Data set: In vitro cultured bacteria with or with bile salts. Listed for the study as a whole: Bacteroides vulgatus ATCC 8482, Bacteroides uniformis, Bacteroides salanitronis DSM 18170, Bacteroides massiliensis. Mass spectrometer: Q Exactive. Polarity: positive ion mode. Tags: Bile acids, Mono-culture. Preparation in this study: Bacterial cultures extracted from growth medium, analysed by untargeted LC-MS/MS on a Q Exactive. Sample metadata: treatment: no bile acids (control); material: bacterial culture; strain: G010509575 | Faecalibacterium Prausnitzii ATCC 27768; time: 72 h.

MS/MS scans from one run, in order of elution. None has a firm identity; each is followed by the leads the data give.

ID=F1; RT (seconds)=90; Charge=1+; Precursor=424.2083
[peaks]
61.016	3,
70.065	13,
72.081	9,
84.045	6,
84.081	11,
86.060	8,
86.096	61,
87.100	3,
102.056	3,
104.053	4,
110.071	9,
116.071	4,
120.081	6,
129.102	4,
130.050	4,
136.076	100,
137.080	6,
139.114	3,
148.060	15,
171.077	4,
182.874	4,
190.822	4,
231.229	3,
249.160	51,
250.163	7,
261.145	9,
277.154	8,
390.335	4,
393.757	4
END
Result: [M+H]+ of C20H29N3O7; a weak lead is Tyr-Leu-Glu, CC(C)CC(NC(=O)C(N)Cc1ccc(O)cc1)C(=O)NC(CCC(=O)O)C(=O)O or something close to it. (p = 0.52).
Candidates for C20H29N3O7 [M+H]+, with the chance of each: 0.10 Tyr-Leu-Glu, CC(C)CC(NC(=O)C(N)Cc1ccc(O)cc1)C(=O)NC(CCC(=O)O)C(=O)O; 0.04 Leu-Tyr-Glu, CC(C)CC(N)C(=O)NC(Cc1ccc(O)cc1)C(=O)NC(CCC(=O)O)C(=O)O; 0.04 Tyr-Ile-Glu, CCC(C)C(NC(=O)C(N)Cc1ccc(O)cc1)C(=O)NC(CCC(=O)O)C(=O)O; 0.82 none of these
Fragment ions: 70.065 C4H8N+; 72.081 C4H10N+; 84.045 C4H6NO+; 84.081 C5H10N+; 86.060 C4H8NO+; 86.096 C5H12N+; 110.071 C5H8N3+; 116.071 C5H10NO2+; 120.081 C8H10N+; 130.050 C5H8NO3+; 136.076 C8H10NO+; 148.060 C5H10NO4+; 249.160 C14H21N2O2+ (C6H9NO5 lost); 261.145 C11H21N2O5+ (C9H9NO2 lost); 277.154 C15H21N2O3+ (C5H9NO4 lost)

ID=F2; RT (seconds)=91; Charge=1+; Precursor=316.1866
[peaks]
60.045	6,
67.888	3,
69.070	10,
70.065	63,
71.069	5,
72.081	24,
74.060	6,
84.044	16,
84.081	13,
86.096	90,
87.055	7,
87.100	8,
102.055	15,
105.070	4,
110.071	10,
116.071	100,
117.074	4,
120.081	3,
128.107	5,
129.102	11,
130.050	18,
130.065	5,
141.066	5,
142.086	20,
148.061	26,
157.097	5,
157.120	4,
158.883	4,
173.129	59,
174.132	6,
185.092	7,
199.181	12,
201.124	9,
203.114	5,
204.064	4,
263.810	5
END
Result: [M+H]+ of C14H25N3O5; a weak lead is Ser-Leu-Pro, CC(C)CC(NC(=O)C(N)CO)C(=O)N1CCCC1C(=O)O or something close to it. Class: Carboxylic acids and derivatives. (p = 0.52).
Candidates for C14H25N3O5 [M+H]+, with the chance of each: 0.17 Ser-Ile-Pro, CCC(C)C(NC(=O)C(N)CO)C(=O)N1CCCC1C(=O)O; 0.05 Ser-Leu-Pro, CC(C)CC(NC(=O)C(N)CO)C(=O)N1CCCC1C(=O)O; 0.05 Ile-Ser-Pro, CCC(C)C(N)C(=O)NC(CO)C(=O)N1CCCC1C(=O)O; 0.73 none of these
Fragment ions: 60.045 C2H6NO+; 69.070 C5H9+; 70.065 C4H8N+; 72.081 C4H10N+; 74.060 C3H8NO+; 84.044 C4H6NO+; 84.081 C5H10N+; 86.096 C5H12N+; 87.055 C3H7N2O+; 102.055 C4H8NO2+; 110.071 C5H8N3+; 116.071 C5H10NO2+; 128.107 C7H14NO+ (C7H12N2O4 lost); 129.102 C6H13N2O+ (C8H13NO4 lost); 130.050 C5H8NO3+ (C9H18N2O2 lost); 130.065 C9H8N+ (C5H18N2O5 lost); 141.066 C6H9N2O2+ (C8H17NO3 lost); 142.086 C7H12NO2+ (C7H14N2O3 lost); 148.061 C5H10NO4+ (C9H16N2O lost); 157.097 C7H13N2O2+ (C7H13NO3 lost); 173.129 C8H17N2O2+ (C6H9NO3 lost); 185.092 C8H13N2O3+ (C6H13NO2 lost); 199.181 C11H23N2O+ (C3H3NO4 lost); 201.124 C9H17N2O3+ (C5H9NO2 lost)

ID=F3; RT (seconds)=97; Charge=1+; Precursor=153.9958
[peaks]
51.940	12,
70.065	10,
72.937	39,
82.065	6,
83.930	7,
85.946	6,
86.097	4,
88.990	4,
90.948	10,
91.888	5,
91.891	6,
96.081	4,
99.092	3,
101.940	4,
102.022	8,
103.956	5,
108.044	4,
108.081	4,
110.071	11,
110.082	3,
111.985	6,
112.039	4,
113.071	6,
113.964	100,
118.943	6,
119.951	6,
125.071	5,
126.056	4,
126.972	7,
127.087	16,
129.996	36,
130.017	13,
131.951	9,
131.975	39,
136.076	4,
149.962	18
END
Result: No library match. No formula scored well.

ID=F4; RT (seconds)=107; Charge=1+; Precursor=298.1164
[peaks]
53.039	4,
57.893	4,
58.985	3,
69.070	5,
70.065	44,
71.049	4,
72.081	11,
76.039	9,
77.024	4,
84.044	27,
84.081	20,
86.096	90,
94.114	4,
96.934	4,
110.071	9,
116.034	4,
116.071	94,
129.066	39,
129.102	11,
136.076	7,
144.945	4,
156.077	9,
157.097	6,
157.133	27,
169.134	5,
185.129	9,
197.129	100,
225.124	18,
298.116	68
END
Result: The ion is C14H17N3NaO3+. Class: Carboxylic acids and derivatives. This ion alone may not settle the call. (p = 0.98).
Fragment ions: 69.070 C5H9+; 70.065 C4H8N+; 72.081 C4H10N+; 76.039 C2H6NO2+; 84.044 C4H6NO+; 84.081 C5H10N+; 86.096 C5H12N+; 110.071 C5H8N3+ (C9H9NaO3 lost); 116.071 C5H10NO2+ (C9H7N2NaO lost); 129.066 C5H9N2O2+ (C9H8NNaO lost); 129.102 C6H13N2O+ (C8H4NNaO2 lost); 136.076 C8H10NO+ (C6H7N2NaO2 lost); 156.077 C6H10N3O2+ (C8H7NaO lost); 157.097 C7H13N2O2+ (C7H4NNaO lost); 298.116 C14H17N3NaO3+ (precursor)

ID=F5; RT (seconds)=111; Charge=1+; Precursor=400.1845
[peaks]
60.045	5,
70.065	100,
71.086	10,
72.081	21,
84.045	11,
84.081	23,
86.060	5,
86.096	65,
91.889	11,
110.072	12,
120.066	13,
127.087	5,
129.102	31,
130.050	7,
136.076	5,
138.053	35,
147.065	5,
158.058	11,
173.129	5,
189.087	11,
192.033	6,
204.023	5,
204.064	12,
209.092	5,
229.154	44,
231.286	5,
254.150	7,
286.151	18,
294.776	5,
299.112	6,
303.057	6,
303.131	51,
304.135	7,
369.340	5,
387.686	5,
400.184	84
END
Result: [M+Na]+ of C19H27N3O5; a weak lead is Tyr-Val-Pro, CC(C)C(NC(=O)C(N)Cc1ccc(O)cc1)C(=O)N1CCCC1C(=O)O or something close to it. Class: Carboxylic acids and derivatives. (p = 0.50).
Fragment ions: 60.045 C2H6NO+; 70.065 C4H8N+; 71.086 C5H11+; 72.081 C4H10N+; 84.045 C4H6NO+; 84.081 C5H10N+; 86.060 C4H8NO+; 86.096 C5H12N+; 110.072 C5H8N3+; 120.066 C4H10NO3+; 127.087 C6H11N2O+; 129.102 C6H13N2O+; 130.050 C5H8NO3+; 136.076 C8H10NO+; 138.053 C5H9NNaO2+; 147.065 C6H11O4+; 158.058 C8H9NNaO+; 173.129 C8H17N2O2+; 189.087 C7H13N2O4+; 204.064 C9H11NNaO3+ (C10H16N2O2 lost); 209.092 C10H13N2O3+ (C9H14NNaO2 lost); 229.154 C11H21N2O3+ (C8H6NNaO2 lost); 254.150 C12H20N3O3+ (C7H7NaO2 lost); 303.131 C14H20N2NaO4+ (C5H7NO lost); 400.184 C19H27N3NaO5+ (precursor)

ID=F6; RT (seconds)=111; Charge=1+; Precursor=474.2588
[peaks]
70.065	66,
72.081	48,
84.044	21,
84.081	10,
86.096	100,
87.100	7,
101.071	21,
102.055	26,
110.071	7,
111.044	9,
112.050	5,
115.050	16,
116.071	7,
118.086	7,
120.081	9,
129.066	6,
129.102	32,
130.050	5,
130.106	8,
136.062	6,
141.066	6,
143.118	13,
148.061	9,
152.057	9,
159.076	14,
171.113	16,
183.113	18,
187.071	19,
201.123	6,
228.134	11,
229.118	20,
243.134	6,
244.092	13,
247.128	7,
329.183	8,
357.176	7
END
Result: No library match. No formula scored well. Low-mass fragments fit 171.113 C8H15N2O2+, 159.076 C6H11N2O3+, 148.061 C5H10NO4+, 143.118 C7H15N2O+, 141.066 C6H9N2O2+, 136.062 C5H6N5+, 130.050 C5H8NO3+, 129.102 C6H13N2O+, 129.066 C5H9N2O2+, 120.081 C8H10N+, 118.086 C5H12NO2+, 116.071 C5H10NO2+, 115.050 C4H7N2O2+, 112.050 C4H6N3O+, 111.044 C6H7O2+, 110.071 C5H8N3+, 102.055 C4H8NO2+, 101.071 C4H9N2O+, 86.096 C5H12N+, 84.081 C5H10N+, 84.044 C4H6NO+, 72.081 C4H10N+, 70.065 C4H8N+. Possible markers: 86.096 (leucine or isoleucine immonium), 84.044 (glutamate or glutamine fragment), 70.065 (proline immonium).

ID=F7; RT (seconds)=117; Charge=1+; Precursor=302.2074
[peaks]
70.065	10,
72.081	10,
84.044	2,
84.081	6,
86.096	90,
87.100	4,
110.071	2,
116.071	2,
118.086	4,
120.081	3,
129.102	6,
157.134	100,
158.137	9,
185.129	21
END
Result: [M+H]+ of C14H27N3O4; a weak lead is Ala-Ile-Val, CCC(C)C(NC(=O)C(C)N)C(=O)NC(C(=O)O)C(C)C or something close to it. (p = 0.57).
Candidates for C14H27N3O4 [M+H]+, with the chance of each: 0.57 Ala-Ile-Val, CCC(C)C(NC(=O)C(C)N)C(=O)NC(C(=O)O)C(C)C; 0.06 Ala-Leu-Val, CC(C)CC(NC(=O)C(C)N)C(=O)NC(C(=O)O)C(C)C; 0.37 none of these
Fragment ions: 70.065 C4H8N+; 72.081 C4H10N+; 84.081 C5H10N+; 86.096 C5H12N+; 129.102 C6H13N2O+ (C8H15NO3 lost); 157.134 C8H17N2O+ (C6H11NO3 lost); 185.129 C9H17N2O2+ (C5H11NO2 lost)

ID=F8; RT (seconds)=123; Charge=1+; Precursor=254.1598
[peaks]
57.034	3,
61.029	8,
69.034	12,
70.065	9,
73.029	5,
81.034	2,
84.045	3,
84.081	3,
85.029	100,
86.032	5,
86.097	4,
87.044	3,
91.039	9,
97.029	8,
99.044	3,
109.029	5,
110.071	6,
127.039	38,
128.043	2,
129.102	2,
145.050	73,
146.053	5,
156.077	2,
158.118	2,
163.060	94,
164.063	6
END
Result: Likely formula C10H20O6 ([M+NH4]+, ion C10H24NO6+). Much of the strong signal is not assigned to this ion.

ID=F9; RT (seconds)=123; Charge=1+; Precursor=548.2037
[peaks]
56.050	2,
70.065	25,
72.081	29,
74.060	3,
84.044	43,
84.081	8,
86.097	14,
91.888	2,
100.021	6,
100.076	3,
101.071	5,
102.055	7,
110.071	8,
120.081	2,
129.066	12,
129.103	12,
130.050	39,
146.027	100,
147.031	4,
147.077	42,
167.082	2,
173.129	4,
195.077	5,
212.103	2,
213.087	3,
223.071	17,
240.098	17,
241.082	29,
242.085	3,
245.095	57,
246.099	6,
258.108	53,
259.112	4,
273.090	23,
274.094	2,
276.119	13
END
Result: Best ion formula, uncertain: C21H34N5O10S+. (p = 0.78).
Fragment ions: 70.065 C4H8N+; 72.081 C4H10N+; 84.044 C4H6NO+; 84.081 C5H10N+; 86.097 C5H12N+; 100.021 C4H6NS+; 101.071 C4H9N2O+; 102.055 C4H8NO2+; 110.071 C5H8N3+; 129.066 C5H9N2O2+; 129.103 C6H13N2O+; 130.050 C5H8NO3+; 146.027 C5H8NO2S+; 147.077 C5H11N2O3+; 173.129 C8H17N2O2+; 195.077 C9H11N2O3+; 223.071 C10H11N2O4+; 240.098 C10H14N3O4+; 241.082 C10H13N2O5+; 258.108 C10H16N3O5+; 276.119 C10H18N3O6+

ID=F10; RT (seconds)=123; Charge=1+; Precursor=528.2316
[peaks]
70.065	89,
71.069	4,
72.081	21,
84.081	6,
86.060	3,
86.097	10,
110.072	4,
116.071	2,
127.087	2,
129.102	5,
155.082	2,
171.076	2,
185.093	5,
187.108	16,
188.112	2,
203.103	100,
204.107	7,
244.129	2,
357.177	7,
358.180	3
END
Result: Likely formula C22H33N5O10 ([M+H]+, ion C22H34N5O10+). (p = 0.81).
Candidates for C22H33N5O10 [M+H]+, with the chance of each: 0.15 CC(C)C(NC(=O)C(CC(=O)O)NC(=O)C1CCC(=O)N1)C(=O)N1CCCC1C(=O)NC(CO)C(=O)O (in silico); 0.85 none of these
Fragment ions: 70.065 C4H8N+; 72.081 C4H10N+; 84.081 C5H10N+; 86.097 C5H12N+; 110.072 C5H8N3+; 129.102 C6H13N2O+; 185.093 C8H13N2O3+; 187.108 C8H15N2O3+; 203.103 C8H15N2O4+

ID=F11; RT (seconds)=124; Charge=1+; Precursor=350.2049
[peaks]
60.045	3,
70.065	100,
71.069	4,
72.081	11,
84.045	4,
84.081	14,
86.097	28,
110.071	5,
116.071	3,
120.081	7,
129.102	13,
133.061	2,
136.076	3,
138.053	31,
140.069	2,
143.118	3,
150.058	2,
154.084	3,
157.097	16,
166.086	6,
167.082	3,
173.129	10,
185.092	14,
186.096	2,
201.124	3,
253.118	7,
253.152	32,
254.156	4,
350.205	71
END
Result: Likely formula C16H29N3O4 ([M+Na]+, ion C16H29N3NaO4+). (p = 0.77).
Fragment ions: 70.065 C4H8N+; 72.081 C4H10N+; 84.045 C4H6NO+; 84.081 C5H10N+; 86.097 C5H12N+; 110.071 C5H8N3+; 120.081 C8H10N+; 129.102 C6H13N2O+; 138.053 C5H9NNaO2+; 157.097 C7H13N2O2+ (C9H16NNaO2 lost); 166.086 C9H12NO2+ (C7H17N2NaO2 lost); 173.129 C8H17N2O2+ (C8H12NNaO2 lost); 185.092 C8H13N2O3+ (C8H16NNaO lost); 253.118 C12H17N2O4+ (C4H12NNa lost); 253.152 C11H22N2NaO3+ (C5H7NO lost); 350.205 C16H29N3NaO4+ (precursor)

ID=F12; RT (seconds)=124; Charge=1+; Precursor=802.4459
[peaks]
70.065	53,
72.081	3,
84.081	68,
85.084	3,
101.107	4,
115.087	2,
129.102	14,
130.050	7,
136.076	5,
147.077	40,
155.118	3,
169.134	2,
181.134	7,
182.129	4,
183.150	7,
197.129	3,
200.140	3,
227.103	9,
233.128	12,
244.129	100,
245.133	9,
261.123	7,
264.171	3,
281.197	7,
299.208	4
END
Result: [M+H]+ of C38H59N9O10; probably CC(NC(=O)C(N)CCCCN)C(=O)NC(C(=O)N1CCCC1C(=O)NC(Cc1ccc(O)cc1)C(=O)N1CCCC1C(=O)NC(CCC(N)=O)C(=O)O)C(C)C or a near isomer. Class: Carboxylic acids and derivatives. (p = 0.71).
Candidates for C38H59N9O10 [M+H]+, with the chance of each: 0.71 CC(NC(=O)C(N)CCCCN)C(=O)NC(C(=O)N1CCCC1C(=O)NC(Cc1ccc(O)cc1)C(=O)N1CCCC1C(=O)NC(CCC(N)=O)C(=O)O)C(C)C; 0.29 none of these
Fragment ions: 70.065 C4H8N+; 84.081 C5H10N+; 101.107 C5H13N2+; 129.102 C6H13N2O+; 130.050 C5H8NO3+; 136.076 C8H10NO+; 147.077 C5H11N2O3+; 181.134 C10H17N2O+; 182.129 C9H16N3O+; 183.150 C10H19N2O+; 227.103 C10H15N2O4+; 233.128 C13H17N2O2+; 244.129 C10H18N3O4+; 261.123 C14H17N2O3+; 281.197 C14H25N4O2+; 299.208 C14H27N4O3+

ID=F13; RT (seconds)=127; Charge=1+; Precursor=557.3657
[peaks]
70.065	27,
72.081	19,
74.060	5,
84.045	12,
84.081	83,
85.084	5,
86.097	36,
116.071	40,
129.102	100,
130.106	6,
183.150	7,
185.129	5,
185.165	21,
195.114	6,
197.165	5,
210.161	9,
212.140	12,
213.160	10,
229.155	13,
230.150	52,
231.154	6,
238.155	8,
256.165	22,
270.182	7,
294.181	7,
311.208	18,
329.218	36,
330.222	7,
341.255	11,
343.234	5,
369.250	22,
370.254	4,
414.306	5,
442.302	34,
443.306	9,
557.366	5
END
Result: [M+H]+ of C26H48N6O7; a weak lead is CCC(C)C(NC(=O)C(NC(=O)C(CCCCN)NC(=O)C(N)C(C)O)C(C)C)C(=O)N1CCCC1C(=O)O or something close to it. (p = 0.51).
Candidates for C26H48N6O7 [M+H]+, with the chance of each: 0.14 CCC(C)C(NC(=O)C(NC(=O)C(CCCCN)NC(=O)C(N)C(C)O)C(C)C)C(=O)N1CCCC1C(=O)O; 0.86 none of these
Fragment ions: 70.065 C4H8N+; 72.081 C4H10N+; 74.060 C3H8NO+; 84.045 C4H6NO+; 84.081 C5H10N+; 86.097 C5H12N+; 116.071 C5H10NO2+; 129.102 C6H13N2O+; 183.150 C10H19N2O+; 185.129 C9H17N2O2+; 185.165 C10H21N2O+; 195.114 C10H15N2O2+; 197.165 C11H21N2O+; 210.161 C11H20N3O+; 212.140 C10H18N3O2+; 213.160 C11H21N2O2+; 229.155 C11H21N2O3+; 230.150 C10H20N3O3+; 238.155 C12H20N3O2+; 256.165 C12H22N3O3+; 270.182 C13H24N3O3+; 294.181 C15H24N3O3+; 329.218 C15H29N4O4+; 341.255 C17H33N4O3+; 343.234 C16H31N4O4+; 369.250 C18H33N4O4+ (C8H16N2O3 lost); 442.302 C21H40N5O5+ (C5H9NO2 lost); 557.366 C26H49N6O7+ (precursor)

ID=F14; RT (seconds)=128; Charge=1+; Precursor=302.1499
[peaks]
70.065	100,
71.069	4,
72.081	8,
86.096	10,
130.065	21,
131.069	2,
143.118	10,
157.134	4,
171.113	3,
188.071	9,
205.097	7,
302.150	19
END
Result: [M+H]+ of C16H19N3O3; probably prolyltryptophan, O=C(O)C(Cc1c[nH]c2ccccc12)NC(=O)C1CCCN1 or a near isomer. Class: Carboxylic acids and derivatives. (p = 0.73).
Candidates for C16H19N3O3 [M+H]+, with the chance of each: 0.73 prolyltryptophan, O=C(O)C(Cc1c[nH]c2ccccc12)NC(=O)C1CCCN1; 0.27 none of these
Fragment ions: 70.065 C4H8N+; 72.081 C4H10N+; 86.096 C5H12N+; 130.065 C9H8N+ (C7H12N2O3 lost); 143.118 C7H15N2O+ (C9H5NO2 lost); 188.071 C11H10NO2+ (C5H10N2O lost); 205.097 C11H13N2O2+ (C5H7NO lost); 302.150 C16H20N3O3+ (precursor)

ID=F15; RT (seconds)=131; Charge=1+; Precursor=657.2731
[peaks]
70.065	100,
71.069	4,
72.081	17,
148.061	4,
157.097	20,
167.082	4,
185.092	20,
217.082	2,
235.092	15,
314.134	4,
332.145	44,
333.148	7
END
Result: Best ion formula, uncertain: C27H41N6O13+. (p = 0.52).
Fragment ions: 70.065 C4H8N+; 72.081 C4H10N+; 157.097 C7H13N2O2+; 185.092 C8H13N2O3+; 235.092 C8H15N2O6+; 314.134 C13H20N3O6+; 332.145 C13H22N3O7+

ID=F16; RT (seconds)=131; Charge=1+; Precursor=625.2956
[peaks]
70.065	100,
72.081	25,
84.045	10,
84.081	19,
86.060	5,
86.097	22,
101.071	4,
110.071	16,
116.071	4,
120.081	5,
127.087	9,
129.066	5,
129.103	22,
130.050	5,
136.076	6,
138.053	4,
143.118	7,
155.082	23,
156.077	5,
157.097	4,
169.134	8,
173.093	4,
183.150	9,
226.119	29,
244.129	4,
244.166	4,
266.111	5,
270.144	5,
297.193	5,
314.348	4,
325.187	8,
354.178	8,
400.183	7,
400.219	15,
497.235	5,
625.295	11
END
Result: [M+Na]+ of C29H42N6O8; probably CC(C)C(N)C(=O)N1CCCC1C(=O)NC(Cc1ccc(O)cc1)C(=O)N1CCCC1C(=O)NC(CCC(N)=O)C(=O)O or a near isomer. Class: Polypeptides. This ion alone may not settle the call. (p = 0.74).
Fragment ions: 70.065 C4H8N+; 72.081 C4H10N+; 84.045 C4H6NO+; 84.081 C5H10N+; 86.060 C4H8NO+; 86.097 C5H12N+; 101.071 C4H9N2O+; 110.071 C5H8N3+; 116.071 C5H10NO2+; 120.081 C8H10N+; 127.087 C6H11N2O+; 129.066 C5H9N2O2+; 129.103 C6H13N2O+; 130.050 C5H8NO3+; 136.076 C8H10NO+; 138.053 C5H9NNaO2+; 143.118 C7H15N2O+; 155.082 C7H11N2O2+; 156.077 C6H10N3O2+; 169.134 C9H17N2O+; 183.150 C10H19N2O+; 226.119 C10H16N3O3+; 244.129 C10H18N3O4+; 266.111 C10H17N3NaO4+; 297.193 C14H25N4O3+; 325.187 C15H25N4O4+; 400.183 C16H26N5O7+; 400.219 C17H30N5O6+; 625.295 C29H42N6NaO8+ (precursor)
